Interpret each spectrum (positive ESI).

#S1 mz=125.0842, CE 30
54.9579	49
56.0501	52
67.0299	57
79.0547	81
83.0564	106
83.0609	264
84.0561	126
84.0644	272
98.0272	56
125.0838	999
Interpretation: By mass alone: 84.0561 C3H6N3+, 83.0609 C4H7N2+, 79.0547 C6H7+. The spectrum may be mixed. Eluted at 24.3 min.

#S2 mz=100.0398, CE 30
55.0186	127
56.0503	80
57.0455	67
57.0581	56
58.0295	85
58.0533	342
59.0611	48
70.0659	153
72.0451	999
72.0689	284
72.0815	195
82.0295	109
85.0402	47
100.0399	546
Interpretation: Neutral losses: H2O to 82.0295, CO to 72.0451, CH3NO to 55.0186. Eluted at 24.3 min.

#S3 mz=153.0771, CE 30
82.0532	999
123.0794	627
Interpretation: C6H9N4O+; most likely C6H8N4O as [M+H]+. No structure assigned. Eluted at 24.3 min.
Candidates for C6H8N4O [M+H]+, with the chance of each: 2-methyl-5-(nitrosomethyl)pyrimidin-4-amine, Cc1ncc(CN=O)c(N)n1: 8%; N-(2,6-dimethylpyrimidin-4-yl)nitrous amide, Cc1cc(NN=O)nc(C)n1: 4%; not listed: 88%

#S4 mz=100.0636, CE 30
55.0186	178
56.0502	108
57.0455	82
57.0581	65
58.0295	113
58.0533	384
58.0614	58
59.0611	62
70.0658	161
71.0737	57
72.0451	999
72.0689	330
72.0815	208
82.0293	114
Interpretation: Neutral losses: CO to 72.0689, C2H2O to 58.0533. The spectrum may be mixed. Eluted at 24.4 min.

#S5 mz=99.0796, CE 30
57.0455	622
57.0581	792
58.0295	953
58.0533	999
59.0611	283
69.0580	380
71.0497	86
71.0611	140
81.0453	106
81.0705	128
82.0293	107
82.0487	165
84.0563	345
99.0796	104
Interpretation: By mass alone: 81.0705 C6H9+, 71.0497 C4H7O+. Eluted at 24.4 min.

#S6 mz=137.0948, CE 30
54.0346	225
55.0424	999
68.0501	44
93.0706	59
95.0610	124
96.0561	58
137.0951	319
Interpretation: By mass alone: 96.0561 C4H6N3+, 95.0610 C5H7N2+. Eluted at 24.5 min.

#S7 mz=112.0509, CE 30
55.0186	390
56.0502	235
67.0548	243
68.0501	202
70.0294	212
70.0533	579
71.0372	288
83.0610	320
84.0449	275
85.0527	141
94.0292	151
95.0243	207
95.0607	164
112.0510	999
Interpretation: C4H6N3O+; most likely C4H5N3O as [M+H]+. No structure assigned. The spectrum may be mixed. Eluted at 24.5 min.

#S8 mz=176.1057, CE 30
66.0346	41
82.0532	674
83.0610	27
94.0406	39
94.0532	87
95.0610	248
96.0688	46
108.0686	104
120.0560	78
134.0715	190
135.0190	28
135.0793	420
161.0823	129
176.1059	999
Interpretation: By mass alone: 161.0823 C8H9N4+, 134.0715 C7H8N3+, 120.0560 C6H6N3+. Eluted at 24.6 min.

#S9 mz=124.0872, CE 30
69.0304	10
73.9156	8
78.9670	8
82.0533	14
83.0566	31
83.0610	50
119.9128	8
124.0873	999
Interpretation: Composition C6H10N3+; not identified further. A better scan would help confirm this. Eluted at 24.7 min.

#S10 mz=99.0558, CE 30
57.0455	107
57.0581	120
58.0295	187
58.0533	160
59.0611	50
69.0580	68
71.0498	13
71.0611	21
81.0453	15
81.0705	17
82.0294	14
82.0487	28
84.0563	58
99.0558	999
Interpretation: Neutral losses: C2H2O to 57.0455. By mass alone: 81.0453 C4H5N2+. The spectrum may be mixed. Eluted at 24.9 min.

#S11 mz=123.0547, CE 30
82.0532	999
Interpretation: Composition C6H7N2O+; not identified further. A better scan would help confirm this. The spectrum may be mixed. Eluted at 24.9 min.

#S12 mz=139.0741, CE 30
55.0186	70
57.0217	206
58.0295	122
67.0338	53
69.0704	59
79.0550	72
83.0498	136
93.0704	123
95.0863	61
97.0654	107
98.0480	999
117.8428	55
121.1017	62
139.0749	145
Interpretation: By mass alone: 97.0654 C6H9O+, 93.0704 C7H9+, 83.0498 C5H7O+, 69.0704 C5H9+. Eluted at 24.9 min.

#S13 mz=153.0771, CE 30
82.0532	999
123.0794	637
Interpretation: C6H9N4O+; most likely C6H8N4O as [M+H]+. No structure assigned. Eluted at 25.0 min.
Candidates for C6H8N4O [M+H]+, with the chance of each: 2-methyl-5-(nitrosomethyl)pyrimidin-4-amine, Cc1ncc(CN=O)c(N)n1: 8%; N-(2,6-dimethylpyrimidin-4-yl)nitrous amide, Cc1cc(NN=O)nc(C)n1: 4%; not listed: 88%

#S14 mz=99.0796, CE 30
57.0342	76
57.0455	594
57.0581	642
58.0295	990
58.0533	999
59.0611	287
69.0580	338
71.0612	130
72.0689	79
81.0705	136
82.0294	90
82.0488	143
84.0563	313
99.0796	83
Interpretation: By mass alone: 81.0705 C6H9+. Eluted at 25.0 min.

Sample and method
Sample origin: Mus musculus
MS platform: Thermo Q Exactive HF-X Orbitrap
Method: HILIC positive mode
Material: Liver
Genotype: hepatic Pptc7 knockout
Extract: acetonitrile/methanol/water 4/4/2
Treatment: fasting 18 h
Study: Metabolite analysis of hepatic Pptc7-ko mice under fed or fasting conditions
